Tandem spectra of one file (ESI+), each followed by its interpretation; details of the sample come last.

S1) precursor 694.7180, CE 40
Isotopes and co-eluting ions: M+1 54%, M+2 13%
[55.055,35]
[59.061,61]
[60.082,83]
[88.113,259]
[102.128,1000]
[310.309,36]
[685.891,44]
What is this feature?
Small ions: 102.128 C6H16N+, 88.113 C5H14N+, 60.082 C3H10N+, 59.061 C2H7N2+. Candidate ion formulas, none certain: C49H92N+ (score 0.27, explains 57%); C44H92N3O2+ (score 0.12, explains 65%). Eluted at 14.5 min.

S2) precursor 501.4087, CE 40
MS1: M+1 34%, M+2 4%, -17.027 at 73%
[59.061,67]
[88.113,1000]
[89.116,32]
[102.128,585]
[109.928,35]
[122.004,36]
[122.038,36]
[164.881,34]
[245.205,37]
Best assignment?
Ion formula probably C24H57N2O8+. This ion alone may not settle the call. Confidence 0.53. Eluted at 14.5 min.
Peaks:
- 102.128 C6H16N+
- 88.113 C5H14N+
- 59.061 C2H7N2+

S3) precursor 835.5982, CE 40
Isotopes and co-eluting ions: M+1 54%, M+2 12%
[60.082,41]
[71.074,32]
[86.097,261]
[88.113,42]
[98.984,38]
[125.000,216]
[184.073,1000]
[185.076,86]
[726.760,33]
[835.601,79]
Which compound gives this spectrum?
Probably PC 40:6, C48H84NO8P, as [M+H]+. What was isolated is the M+1 isotope of that ion. Confidence 0.79. Eluted at 14.4 min.

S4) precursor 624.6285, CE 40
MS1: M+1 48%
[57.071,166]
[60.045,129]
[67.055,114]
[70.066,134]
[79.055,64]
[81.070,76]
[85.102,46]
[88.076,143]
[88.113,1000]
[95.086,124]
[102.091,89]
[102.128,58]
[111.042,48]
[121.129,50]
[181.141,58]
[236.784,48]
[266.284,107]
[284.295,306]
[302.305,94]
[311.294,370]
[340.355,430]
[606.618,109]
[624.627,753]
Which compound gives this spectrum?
Probably Cer 40:0;O2, C40H81NO3, as [M+H]+. A better scan would help confirm this. Confidence 0.88. Eluted at 14.5 min.
Peaks:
- 624.627 C40H82NO3+ (precursor)
- 606.618 C40H80NO2+ loss of H2O
- 311.294 C20H39O2+
- 302.305 C18H40NO2+
- 284.295 C18H38NO+
- 266.284 C18H36N+
- 102.128 C6H16N+
- 102.091 C5H12NO+
- 95.086 C7H11+
- 88.113 C5H14N+
- 88.076 C4H10NO+
- 85.102 C6H13+
- 81.070 C6H9+
- 79.055 C6H7+
- 70.066 C4H8N+
- 67.055 C5H7+
- 60.045 C2H6NO+
- 57.071 C4H9+

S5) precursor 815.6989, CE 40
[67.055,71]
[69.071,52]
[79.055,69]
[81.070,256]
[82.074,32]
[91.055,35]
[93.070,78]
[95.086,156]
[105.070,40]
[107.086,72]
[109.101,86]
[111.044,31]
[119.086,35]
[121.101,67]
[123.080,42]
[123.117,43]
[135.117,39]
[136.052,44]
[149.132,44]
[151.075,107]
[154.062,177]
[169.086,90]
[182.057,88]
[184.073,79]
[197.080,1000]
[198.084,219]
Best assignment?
Ion formula probably C47H96N2O6P+. Eluted at 14.4 min.

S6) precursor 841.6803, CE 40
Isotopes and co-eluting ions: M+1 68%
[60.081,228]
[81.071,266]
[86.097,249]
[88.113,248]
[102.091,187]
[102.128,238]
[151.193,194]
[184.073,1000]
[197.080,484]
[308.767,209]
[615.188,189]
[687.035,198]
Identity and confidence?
Small ions: 102.128 C6H16N+, 88.113 C5H14N+, 86.097 C5H12N+, 81.071 C6H9+, 60.081 C3H10N+. Eluted at 14.4 min.

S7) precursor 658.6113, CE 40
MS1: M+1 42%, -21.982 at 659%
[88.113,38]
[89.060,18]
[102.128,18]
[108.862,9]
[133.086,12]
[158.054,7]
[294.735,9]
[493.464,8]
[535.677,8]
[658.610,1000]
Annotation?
Tentatively the lipid Cer 41:1;O2 (C41H81NO3, [M+Na]+). This ion alone may not settle the call. Confidence 0.58. Eluted at 14.4 min.
Peaks:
- 658.610 C41H81NNaO3+ (precursor)
- 493.464 C32H61O3+
- 102.128 C6H16N+
- 88.113 C5H14N+

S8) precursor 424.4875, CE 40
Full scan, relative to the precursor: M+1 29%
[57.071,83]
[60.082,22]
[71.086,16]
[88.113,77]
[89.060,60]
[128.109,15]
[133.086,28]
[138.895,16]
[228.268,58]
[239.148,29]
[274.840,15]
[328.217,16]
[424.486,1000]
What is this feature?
The ion is C29H62N+. Class: Organonitrogen compounds. A better scan would help confirm this. Confidence 0.97. Eluted at 14.4 min.
Peaks:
- 424.486 C29H62N+ (precursor)
- 228.268 C15H34N+
- 88.113 C5H14N+
- 71.086 C5H11+
- 60.082 C3H10N+
- 57.071 C4H9+
Ranked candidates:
- N-methyl-N-tetradecyltetradecan-1-amine, CCCCCCCCCCCCCCN(C)CCCCCCCCCCCCCC as [M+H]+: 9%
- butyl-didodecyl-methylazanium, CCCCCCCCCCCC[N+](C)(CCCC)CCCCCCCCCCCC as [M]+: 6%
- CCCCCCCCCCCCCC[N+](C)(CCCC)CCCCCCCCCC as [M]+ (in silico): 4%
- dimethyl-tetradecyl-tridecylazanium, CCCCCCCCCCCCCC[N+](C)(C)CCCCCCCCCCCCC as [M]+: 4%
- not listed: 77%

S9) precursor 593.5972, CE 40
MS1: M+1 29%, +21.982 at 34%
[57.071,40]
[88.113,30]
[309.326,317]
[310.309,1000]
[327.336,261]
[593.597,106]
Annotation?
Likely CCCCCCCCCCCCCCCCCC(=O)NCCNC(=O)CCCCCCCCCCCCCCCCC or a close isomer (C38H76N2O2, [M+H]+). Class: Fatty Acyls. Confidence 0.74. Eluted at 14.5 min.
Peaks:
- 593.597 C38H77N2O2+ (precursor)
- 310.309 C20H40NO+
- 309.326 C20H41N2+
Ranked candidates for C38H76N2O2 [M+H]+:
- CCCCCCCCCCCCCCCCCC(=O)NCCNC(=O)CCCCCCCCCCCCCCCCC: 74%
- not listed: 26%

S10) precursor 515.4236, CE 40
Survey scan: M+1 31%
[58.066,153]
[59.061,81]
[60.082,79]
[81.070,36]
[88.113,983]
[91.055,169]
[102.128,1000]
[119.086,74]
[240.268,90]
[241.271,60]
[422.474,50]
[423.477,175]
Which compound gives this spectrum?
Small ions: 119.086 C9H11+, 102.128 C6H16N+, 91.055 C7H7+, 88.113 C5H14N+, 60.082 C3H10N+, 59.061 C2H7N2+, 58.066 C3H8N+. Commonly read as 91.055 (benzyl or tropylium), though other structures fit. Candidate ion formulas, none certain: C29H59N2O3S+ (score 0.29, explains 82%). Eluted at 14.5 min.

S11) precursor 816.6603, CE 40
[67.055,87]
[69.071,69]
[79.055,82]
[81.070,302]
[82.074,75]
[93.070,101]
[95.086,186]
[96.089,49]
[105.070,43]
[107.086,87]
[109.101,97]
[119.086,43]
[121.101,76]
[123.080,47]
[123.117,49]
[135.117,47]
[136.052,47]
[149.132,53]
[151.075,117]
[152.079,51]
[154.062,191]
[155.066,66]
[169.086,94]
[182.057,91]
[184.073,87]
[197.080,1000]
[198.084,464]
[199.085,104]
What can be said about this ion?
Small ions: 149.132 C11H17+, 121.101 C9H13+, 109.101 C8H13+, 107.086 C8H11+, 95.086 C7H11+, 93.070 C7H9+, 81.070 C6H9+, 79.055 C6H7+, 69.071 C5H9+, 67.055 C5H7+. The spectrum may be mixed. Eluted at 14.4 min.

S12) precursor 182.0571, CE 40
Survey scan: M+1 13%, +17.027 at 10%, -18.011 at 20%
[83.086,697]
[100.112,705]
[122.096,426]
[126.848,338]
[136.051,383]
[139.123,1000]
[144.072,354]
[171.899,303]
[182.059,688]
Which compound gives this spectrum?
Ion formula probably C7H8N3O3+. A better scan would help confirm this. Eluted at 14.5 min.

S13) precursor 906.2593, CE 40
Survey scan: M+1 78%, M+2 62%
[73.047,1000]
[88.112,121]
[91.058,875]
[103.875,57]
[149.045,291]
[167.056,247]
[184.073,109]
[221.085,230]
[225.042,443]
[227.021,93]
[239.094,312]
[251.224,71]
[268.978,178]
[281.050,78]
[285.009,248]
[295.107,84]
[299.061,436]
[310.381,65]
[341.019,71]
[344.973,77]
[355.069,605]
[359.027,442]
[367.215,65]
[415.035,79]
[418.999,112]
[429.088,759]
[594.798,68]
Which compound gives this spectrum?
Likely siloxane background ion. Confidence 0.95. Eluted at 14.3 min.

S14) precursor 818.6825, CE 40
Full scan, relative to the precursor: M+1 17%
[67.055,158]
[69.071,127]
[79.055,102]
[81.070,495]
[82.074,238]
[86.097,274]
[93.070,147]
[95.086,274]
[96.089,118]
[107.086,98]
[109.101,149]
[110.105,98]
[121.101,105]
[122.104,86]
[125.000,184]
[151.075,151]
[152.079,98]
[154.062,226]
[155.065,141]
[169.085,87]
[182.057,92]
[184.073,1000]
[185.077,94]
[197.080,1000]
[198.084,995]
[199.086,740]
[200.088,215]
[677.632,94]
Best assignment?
Small ions: 121.101 C9H13+, 109.101 C8H13+, 107.086 C8H11+, 95.086 C7H11+, 93.070 C7H9+, 86.097 C5H12N+, 81.070 C6H9+, 79.055 C6H7+, 69.071 C5H9+, 67.055 C5H7+. Eluted at 14.5 min.

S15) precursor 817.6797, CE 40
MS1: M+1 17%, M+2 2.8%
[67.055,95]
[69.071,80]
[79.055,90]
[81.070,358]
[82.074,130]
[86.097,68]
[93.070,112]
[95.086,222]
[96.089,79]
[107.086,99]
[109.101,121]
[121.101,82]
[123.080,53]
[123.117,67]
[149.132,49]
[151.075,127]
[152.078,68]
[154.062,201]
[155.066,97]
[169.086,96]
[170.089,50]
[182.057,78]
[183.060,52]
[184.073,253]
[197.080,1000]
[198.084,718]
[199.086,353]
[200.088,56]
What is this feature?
Small ions: 123.117 C9H15+, 121.101 C9H13+, 109.101 C8H13+, 107.086 C8H11+, 95.086 C7H11+, 93.070 C7H9+, 86.097 C5H12N+, 81.070 C6H9+, 79.055 C6H7+, 69.071 C5H9+, 67.055 C5H7+. Eluted at 14.4 min.

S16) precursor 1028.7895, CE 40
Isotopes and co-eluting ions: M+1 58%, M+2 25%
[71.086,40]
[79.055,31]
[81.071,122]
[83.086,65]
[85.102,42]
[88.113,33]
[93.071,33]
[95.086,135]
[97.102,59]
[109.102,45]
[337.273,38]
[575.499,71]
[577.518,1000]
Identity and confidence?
Small ions: 97.102 C7H13+, 95.086 C7H11+, 83.086 C6H11+, 81.071 C6H9+. Eluted at 14.4 min.

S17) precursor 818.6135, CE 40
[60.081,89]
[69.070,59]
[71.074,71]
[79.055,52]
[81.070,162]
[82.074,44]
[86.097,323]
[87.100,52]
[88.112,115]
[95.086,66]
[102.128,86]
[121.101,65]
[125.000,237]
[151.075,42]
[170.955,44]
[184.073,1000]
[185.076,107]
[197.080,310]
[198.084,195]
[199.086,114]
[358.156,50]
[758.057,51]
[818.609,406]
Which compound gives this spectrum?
Small ions: 121.101 C9H13+, 102.128 C6H16N+, 95.086 C7H11+, 88.112 C5H14N+, 86.097 C5H12N+, 81.070 C6H9+, 79.055 C6H7+, 69.070 C5H9+, 60.081 C3H10N+. The spectrum may be mixed. Eluted at 14.5 min.

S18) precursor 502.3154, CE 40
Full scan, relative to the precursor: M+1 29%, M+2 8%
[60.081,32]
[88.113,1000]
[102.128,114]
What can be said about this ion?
Ion formula probably C29H44NO6+. The call may need more than this one scan. Confidence 0.73. Eluted at 14.5 min.

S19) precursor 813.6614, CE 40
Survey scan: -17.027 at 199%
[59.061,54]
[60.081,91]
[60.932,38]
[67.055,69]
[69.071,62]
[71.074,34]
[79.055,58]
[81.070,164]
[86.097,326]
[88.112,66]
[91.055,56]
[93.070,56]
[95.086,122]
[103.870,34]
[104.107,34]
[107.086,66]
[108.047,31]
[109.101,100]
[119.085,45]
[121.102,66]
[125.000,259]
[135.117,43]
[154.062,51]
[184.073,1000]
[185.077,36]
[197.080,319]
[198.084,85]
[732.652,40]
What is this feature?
Small ions: 121.102 C9H13+, 109.101 C8H13+, 107.086 C8H11+, 95.086 C7H11+, 93.070 C7H9+, 91.055 C7H7+, 88.112 C5H14N+, 86.097 C5H12N+, 81.070 C6H9+, 79.055 C6H7+, 69.071 C5H9+, 67.055 C5H7+, 60.081 C3H10N+, 59.061 C2H7N2+. Eluted at 14.5 min.

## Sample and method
Organism: Mus musculus
MS platform: Thermo Q Exactive Plus Orbitrap
Material: heart
Time: 3 days post-surgery
Treatment: transverse aortic constriction
Genotype: Fgf21 floxed control (wild type)
Method: positive ion mode, reversed phase C18
Sample: surgery: TAC
Title: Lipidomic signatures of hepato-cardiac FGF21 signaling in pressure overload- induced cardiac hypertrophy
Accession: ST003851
